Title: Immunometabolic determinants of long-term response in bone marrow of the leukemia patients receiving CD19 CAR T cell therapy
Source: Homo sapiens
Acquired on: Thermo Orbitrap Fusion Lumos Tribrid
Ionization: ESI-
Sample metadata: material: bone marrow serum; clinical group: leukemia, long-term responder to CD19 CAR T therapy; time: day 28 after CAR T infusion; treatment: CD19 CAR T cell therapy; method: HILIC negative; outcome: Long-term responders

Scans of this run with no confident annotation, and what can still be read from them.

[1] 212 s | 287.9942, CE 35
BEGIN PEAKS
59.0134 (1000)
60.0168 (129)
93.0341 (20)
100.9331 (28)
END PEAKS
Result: Tentative formulas, best first: C8H8N3O5P2- 0.09. Low-mass fragments fit 59.0134 C2H3O2-.

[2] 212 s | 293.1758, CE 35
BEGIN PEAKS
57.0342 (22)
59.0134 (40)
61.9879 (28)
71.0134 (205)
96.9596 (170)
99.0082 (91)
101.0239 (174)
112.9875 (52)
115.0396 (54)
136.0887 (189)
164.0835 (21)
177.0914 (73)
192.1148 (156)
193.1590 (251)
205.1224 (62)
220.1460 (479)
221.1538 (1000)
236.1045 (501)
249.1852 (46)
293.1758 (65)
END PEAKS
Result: Likely CC(C)(C)C1=CC(O)(CCC(=O)O)C=C(C(C)(C)C)C1=O or a close isomer (C17H26O4, [M-H]-). Estimated probability 0.82.
Assigned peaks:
  71.0134 C3H3O2-
  99.0082 C4H3O3-
  101.0239 C4H5O3-
  112.9875 C4HO4-
  115.0396 C5H7O3-
  136.0887 C9H12O-•
  177.0914 C11H13O2-
  192.1148 C12H16O2-•
  193.1590 C13H21O-
  205.1224 C13H17O2-
  220.1460 C14H20O2-•
  221.1538 C14H21O2-
  236.1045 C13H16O4-•
  249.1852 C16H25O2-
  293.1758 C17H25O4- precursor
Ranked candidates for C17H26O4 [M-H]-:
  CC(C)(C)C1=CC(O)(CCC(=O)O)C=C(C(C)(C)C)C1=O 0.48
  something else 0.52

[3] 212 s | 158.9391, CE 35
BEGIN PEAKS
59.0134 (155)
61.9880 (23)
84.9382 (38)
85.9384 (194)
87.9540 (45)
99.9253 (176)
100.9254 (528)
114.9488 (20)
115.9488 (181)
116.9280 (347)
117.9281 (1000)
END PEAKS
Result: Reads as inorganic or metal-containing ion. Estimated probability 0.80.

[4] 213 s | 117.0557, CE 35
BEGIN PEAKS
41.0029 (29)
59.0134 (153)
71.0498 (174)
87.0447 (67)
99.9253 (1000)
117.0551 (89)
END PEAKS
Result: Ion formula C5H9O3-; adduct and structure open. Some main peaks are unassigned, so the spectrum may be mixed. The spectrum may be mixed.

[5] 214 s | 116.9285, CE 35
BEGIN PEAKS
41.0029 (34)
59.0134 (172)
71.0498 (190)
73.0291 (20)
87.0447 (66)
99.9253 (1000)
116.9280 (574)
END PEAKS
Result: Unassigned.

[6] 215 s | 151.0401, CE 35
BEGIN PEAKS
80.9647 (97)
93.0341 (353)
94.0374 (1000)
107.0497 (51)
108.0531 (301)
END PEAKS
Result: Likely formula C8H8O3 ([M-H]-, ion C8H7O3-). Some main peaks are unassigned, so the spectrum may be mixed.

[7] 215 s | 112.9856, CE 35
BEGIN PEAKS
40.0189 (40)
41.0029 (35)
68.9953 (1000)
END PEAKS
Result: [M-H]- of C2HF3O2; best candidate, uncertain: Trifluoroacetic acid, O=C(O)C(F)(F)F. Estimated probability 0.66.
Assigned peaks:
  68.9953 CF3-
Ranked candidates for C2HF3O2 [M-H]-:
  Trifluoroacetic acid, O=C(O)C(F)(F)F 0.66
  something else 0.34

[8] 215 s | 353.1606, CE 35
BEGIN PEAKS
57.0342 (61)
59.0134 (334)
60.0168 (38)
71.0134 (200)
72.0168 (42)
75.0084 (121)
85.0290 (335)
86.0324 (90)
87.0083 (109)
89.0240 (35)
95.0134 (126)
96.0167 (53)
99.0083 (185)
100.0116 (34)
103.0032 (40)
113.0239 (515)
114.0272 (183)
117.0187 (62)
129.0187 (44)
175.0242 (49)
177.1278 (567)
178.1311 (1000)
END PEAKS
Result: Ion formula C18H25O7-; adduct and structure open. Estimated probability 0.99.
Assigned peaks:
  57.0342 C3H5O-
  59.0134 C2H3O2-
  71.0134 C3H3O2-
  75.0084 C2H3O3-
  85.0290 C4H5O2-
  87.0083 C3H3O3-
  95.0134 C5H3O2-
  99.0083 C4H3O3-
  103.0032 C3H3O4-
  113.0239 C5H5O3-
  117.0187 C4H5O4-
  129.0187 C5H5O4-
  175.0242 C6H7O6-
  177.1278 C12H17O-

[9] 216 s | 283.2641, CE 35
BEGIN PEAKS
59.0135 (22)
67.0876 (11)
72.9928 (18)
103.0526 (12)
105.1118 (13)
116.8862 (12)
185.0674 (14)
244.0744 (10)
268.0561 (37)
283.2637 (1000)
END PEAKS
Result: Likely formula C18H36O2 ([M-H]-, ion C18H35O2-).

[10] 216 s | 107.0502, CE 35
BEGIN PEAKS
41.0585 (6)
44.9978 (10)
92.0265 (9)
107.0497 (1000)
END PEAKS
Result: Ion formula C7H7O-; adduct and structure open.

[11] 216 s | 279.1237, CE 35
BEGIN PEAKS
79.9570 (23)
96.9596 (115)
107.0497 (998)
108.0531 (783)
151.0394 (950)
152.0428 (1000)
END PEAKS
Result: Likely formula C15H20O5 ([M-H]-, ion C15H19O5-). Likely class: Benzene and substituted derivatives. Estimated probability 0.96.
Assigned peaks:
  107.0497 C7H7O-
  151.0394 C8H7O3-
Ranked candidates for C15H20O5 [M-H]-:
  3-(4-carboxy-4-methylpentoxy)-4-methylbenzoic acid, Cc1ccc(C(=O)O)cc1OCCCC(C)(C)C(=O)O 0.20
  something else 0.80

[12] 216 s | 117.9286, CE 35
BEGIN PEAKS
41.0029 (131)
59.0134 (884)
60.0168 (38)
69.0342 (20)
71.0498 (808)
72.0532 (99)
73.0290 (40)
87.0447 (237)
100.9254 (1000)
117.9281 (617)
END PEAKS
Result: Not annotated.

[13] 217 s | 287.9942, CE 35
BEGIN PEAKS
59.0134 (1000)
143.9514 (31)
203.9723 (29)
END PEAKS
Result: Tentative formulas, best first: C8H8N3O5P2- 0.28. Low-mass fragments fit 59.0134 C2H3O2-.

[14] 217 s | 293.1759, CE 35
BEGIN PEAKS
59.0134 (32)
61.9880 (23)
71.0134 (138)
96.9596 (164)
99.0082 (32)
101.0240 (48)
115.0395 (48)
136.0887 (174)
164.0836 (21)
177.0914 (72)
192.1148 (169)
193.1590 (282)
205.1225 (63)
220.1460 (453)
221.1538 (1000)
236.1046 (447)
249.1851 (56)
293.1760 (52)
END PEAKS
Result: Likely CC(C)(C)C1=CC(O)(CCC(=O)O)C=C(C(C)(C)C)C1=O or a close isomer (C17H26O4, [M-H]-). Estimated probability 0.83.
Assigned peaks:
  71.0134 C3H3O2-
  101.0240 C4H5O3-
  115.0395 C5H7O3-
  136.0887 C9H12O-•
  177.0914 C11H13O2-
  192.1148 C12H16O2-•
  193.1590 C13H21O-
  205.1225 C13H17O2-
  220.1460 C14H20O2-•
  221.1538 C14H21O2-
  236.1046 C13H16O4-•
  249.1851 C16H25O2-
  293.1760 C17H25O4- precursor
Ranked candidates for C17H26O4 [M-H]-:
  CC(C)(C)C1=CC(O)(CCC(=O)O)C=C(C(C)(C)C)C1=O 0.48
  something else 0.52

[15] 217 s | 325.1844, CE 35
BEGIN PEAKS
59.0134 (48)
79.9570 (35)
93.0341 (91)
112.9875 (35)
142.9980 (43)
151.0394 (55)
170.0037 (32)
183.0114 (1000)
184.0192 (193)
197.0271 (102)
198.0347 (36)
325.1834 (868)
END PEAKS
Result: [M-H]- of C18H30O3S; a weak lead is 4-dodecan-6-ylbenzenesulfonic acid, CCCCCCC(CCCCC)c1ccc(S(=O)(=O)O)cc1 or something close to it. Estimated probability 0.52.
Assigned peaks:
  59.0134 C2H3O2-
  93.0341 C6H5O-
  151.0394 C8H7O3-
  183.0114 C8H7O3S-
  184.0192 C8H8O3S-•
  197.0271 C9H9O3S-
  325.1834 C18H29O3S- precursor
Ranked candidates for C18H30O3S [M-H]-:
  4-dodecan-3-ylbenzenesulfonic acid, CCCCCCCCCC(CC)c1ccc(S(=O)(=O)O)cc1 0.30
  4-dodecan-2-ylbenzenesulfonic acid, CCCCCCCCCCC(C)c1ccc(S(=O)(=O)O)cc1 0.09
  4-dodecan-6-ylbenzenesulfonic acid, CCCCCCC(CCCCC)c1ccc(S(=O)(=O)O)cc1 0.03
  4-(4,6,8-trimethylnonan-3-yl)benzenesulfonic acid, CCC(c1ccc(S(=O)(=O)O)cc1)C(C)CC(C)CC(C)C 0.03
  something else 0.55
